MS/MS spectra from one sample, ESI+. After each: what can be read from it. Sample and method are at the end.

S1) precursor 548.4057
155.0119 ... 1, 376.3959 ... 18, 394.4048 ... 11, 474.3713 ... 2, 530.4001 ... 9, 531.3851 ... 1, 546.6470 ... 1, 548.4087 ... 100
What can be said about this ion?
Tentative formulas, best first: C29H59NO6P+ (score 0.28, explains 84%). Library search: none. Elutes at 290 s.

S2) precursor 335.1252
149.0234 ... 9 C8H5O3+ loss of C11H15NaO, 215.1412 ... 2, 256.9640 ... 2, 257.0081 ... 3, 335.1259 ... 100 C19H20NaO4+ precursor
What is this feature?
Ion formula probably C19H20NaO4+. A better scan would help confirm this. Elutes at 307 s.

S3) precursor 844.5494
184.0717 ... 1 C10H11NNaO+, 661.4816 ... 15, 785.4741 ... 17 C43H71NaO9P+ loss of C3H9N, 826.5913 ... 1, 844.5460 ... 100 C46H80NNaO9P+ precursor
Which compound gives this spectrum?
Likely the lipid PC 38:6;O (C46H80NO9P, [M+Na]+). Elutes at 268 s.

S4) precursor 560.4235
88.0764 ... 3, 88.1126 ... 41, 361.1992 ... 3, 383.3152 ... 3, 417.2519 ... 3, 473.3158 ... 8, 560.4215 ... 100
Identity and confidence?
By mass alone: 88.1126 C5H14N+, 88.0764 C4H10NO+. No confident formula. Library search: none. Elutes at 279 s.

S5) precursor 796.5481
184.0724 ... 4, 613.4814 ... 15, 737.4745 ... 22 C39H71NaO9P+ loss of C3H9N, 778.5410 ... 7 C42H78NNaO8P+ loss of H2O, 796.5485 ... 100 C42H80NNaO9P+ precursor
Annotation?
A weak lead: PC 34:2;O, C42H80NO9P, [M+Na]+. Another ion of the same compound would help confirm this. Elutes at 270 s.

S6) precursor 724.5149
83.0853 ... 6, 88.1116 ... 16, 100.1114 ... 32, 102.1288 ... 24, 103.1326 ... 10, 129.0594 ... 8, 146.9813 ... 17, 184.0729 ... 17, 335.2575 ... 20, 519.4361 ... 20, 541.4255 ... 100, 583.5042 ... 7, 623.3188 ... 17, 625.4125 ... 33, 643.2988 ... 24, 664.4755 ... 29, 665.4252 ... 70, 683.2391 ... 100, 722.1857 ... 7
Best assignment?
By mass alone: 102.1288 C6H16N+, 100.1114 C6H14N+, 88.1116 C5H14N+, 83.0853 C6H11+. No confident formula. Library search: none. Elutes at 301 s.

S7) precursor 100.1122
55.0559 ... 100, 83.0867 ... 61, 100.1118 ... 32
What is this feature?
The ion is C6H14N+. Some main peaks are unassigned, so the spectrum may be mixed. Elutes at 271 s.

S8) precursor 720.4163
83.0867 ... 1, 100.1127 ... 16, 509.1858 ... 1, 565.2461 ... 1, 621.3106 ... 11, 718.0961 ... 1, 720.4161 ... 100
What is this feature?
By mass alone: 100.1127 C6H14N+. Tentative formulas, best first: C35H62NO14+ (score 0.14, explains 82%). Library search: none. Elutes at 283 s.

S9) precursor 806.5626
184.0730 ... 11, 415.2791 ... 1, 623.5007 ... 7, 697.5228 ... 1, 746.4747 ... 2, 747.4933 ... 12 C41H73NaO8P+ loss of C3H9N, 775.4896 ... 1, 788.5535 ... 1 C44H80NNaO7P+ loss of H2O, 806.5693 ... 100 C44H82NNaO8P+ precursor
What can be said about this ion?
Ion formula probably C44H82NNaO8P+. A better scan would help confirm this. Elutes at 306 s.

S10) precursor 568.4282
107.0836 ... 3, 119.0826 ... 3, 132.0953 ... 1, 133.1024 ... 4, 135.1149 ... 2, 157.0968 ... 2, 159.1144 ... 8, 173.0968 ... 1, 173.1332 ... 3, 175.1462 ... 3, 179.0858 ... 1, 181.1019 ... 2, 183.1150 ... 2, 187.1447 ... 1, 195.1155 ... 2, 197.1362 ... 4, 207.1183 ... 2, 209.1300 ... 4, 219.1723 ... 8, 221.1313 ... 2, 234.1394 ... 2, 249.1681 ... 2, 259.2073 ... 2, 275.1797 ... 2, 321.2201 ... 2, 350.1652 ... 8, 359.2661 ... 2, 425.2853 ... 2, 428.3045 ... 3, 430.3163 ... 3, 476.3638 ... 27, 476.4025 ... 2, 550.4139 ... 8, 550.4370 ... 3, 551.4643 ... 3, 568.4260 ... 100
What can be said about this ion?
Precursor loses H2O to 550.4139. By mass alone: 173.1332 C13H17+. No confident formula. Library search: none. Elutes at 272 s.

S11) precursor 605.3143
123.1158 ... 1 C9H15+, 161.0979 ... 1, 225.0679 ... 1 C11H14O3P+, 233.1096 ... 1, 251.1203 ... 3, 269.1328 ... 5 C21H17+, 279.1109 ... 1 C8H25O6P2+, 315.0839 ... 2, 335.1785 ... 1 C19H28O3P+, 337.1891 ... 1, 399.1487 ... 5 C19H29O5P2+, 549.1160 ... 2, 587.5171 ... 1, 605.3134 ... 100 C33H51O6P2+ precursor
What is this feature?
Likely formula C33H50O6P2 ([M+H]+, ion C33H51O6P2+). Elutes at 279 s.
Candidates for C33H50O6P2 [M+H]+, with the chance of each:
Bis (2,4-di-tert-butylphenyl) pentaerythritol diphosphite, CC(C)(C)c1ccc(OP2OCC3(CO2)COP(Oc2ccc(C(C)(C)C)cc2C(C)(C)C)OC3)c(C(C)(C)C)c1 0.30
CC(C)Cc1ccc(OP2OCC3(CO2)COP(Oc2ccc(C(C)(C)C)cc2C(C)(C)C)OC3)c(C(C)(C)C)c1 0.04
something else 0.66

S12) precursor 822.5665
184.0724 ... 24 C5H15NO4P+, 639.4906 ... 6, 763.4868 ... 10 C43H72O9P+ loss of C3H9N, 804.5558 ... 80 C46H79NO8P+ loss of H2O, 822.5648 ... 100 C46H81NO9P+ precursor
What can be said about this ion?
Likely the lipid PC 38:6;O (C46H80NO9P, [M+H]+). Elutes at 270 s.

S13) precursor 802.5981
184.0726 ... 33 C5H15NO4P+, 784.5838 ... 100 C44H83NO8P+ loss of H2O, 802.5942 ... 65 C44H85NO9P+ precursor
What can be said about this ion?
A weak lead: PC 36:2;O, C44H84NO9P, [M+H]+. A better scan would help confirm this. Elutes at 313 s.

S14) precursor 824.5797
184.0725 ... 33 C5H15NO4P+, 806.5677 ... 100 C46H81NO8P+ loss of H2O, 824.5781 ... 87 C46H83NO9P+ precursor
Which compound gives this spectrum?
A weak lead: PC O-38:6;O2, C46H82NO9P, [M+H]+. Elutes at 280 s.

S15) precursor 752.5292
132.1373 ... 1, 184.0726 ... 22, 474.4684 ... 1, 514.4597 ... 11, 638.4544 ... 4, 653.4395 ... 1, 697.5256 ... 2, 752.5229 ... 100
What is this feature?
Tentative formulas, best first: C40H75NNaO10+ (score 0.09, explains 93%). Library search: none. Elutes at 308 s.

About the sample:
Preparation in this study: Serum lipid extraction.
Sample metadata: method: LC-QTOF positive mode; run type: pooled QC
Project: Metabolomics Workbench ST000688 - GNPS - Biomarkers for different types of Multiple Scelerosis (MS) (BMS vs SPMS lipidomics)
